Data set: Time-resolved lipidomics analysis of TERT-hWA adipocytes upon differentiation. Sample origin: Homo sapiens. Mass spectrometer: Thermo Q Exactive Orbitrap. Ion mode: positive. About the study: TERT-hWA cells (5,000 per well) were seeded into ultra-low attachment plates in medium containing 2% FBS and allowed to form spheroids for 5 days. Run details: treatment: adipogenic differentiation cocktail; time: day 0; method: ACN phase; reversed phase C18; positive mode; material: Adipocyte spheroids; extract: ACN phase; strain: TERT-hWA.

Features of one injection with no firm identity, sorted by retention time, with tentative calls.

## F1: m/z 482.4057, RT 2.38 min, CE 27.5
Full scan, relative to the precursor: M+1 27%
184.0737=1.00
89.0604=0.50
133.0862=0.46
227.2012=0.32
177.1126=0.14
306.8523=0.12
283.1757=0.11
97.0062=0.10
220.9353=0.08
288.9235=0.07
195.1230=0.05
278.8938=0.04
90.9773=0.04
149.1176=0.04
Low-mass fragments fit 133.0862 C6H13O3+, 89.0604 C4H9O2+.

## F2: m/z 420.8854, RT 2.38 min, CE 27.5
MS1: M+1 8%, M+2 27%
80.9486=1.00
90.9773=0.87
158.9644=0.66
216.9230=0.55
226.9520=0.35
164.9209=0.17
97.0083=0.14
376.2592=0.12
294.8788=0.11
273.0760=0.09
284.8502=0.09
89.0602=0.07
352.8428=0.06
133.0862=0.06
Likely inorganic or metal-containing ion. Estimated probability 0.80.

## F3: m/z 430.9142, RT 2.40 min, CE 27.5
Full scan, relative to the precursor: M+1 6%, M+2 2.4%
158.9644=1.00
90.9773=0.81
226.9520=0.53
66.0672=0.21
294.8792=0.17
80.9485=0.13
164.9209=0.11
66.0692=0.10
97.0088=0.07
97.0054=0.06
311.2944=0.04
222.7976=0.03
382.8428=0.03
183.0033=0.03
Probably not a sample metabolite as such: salt cluster ion, C6H6O12Na7+. Estimated probability 0.84.
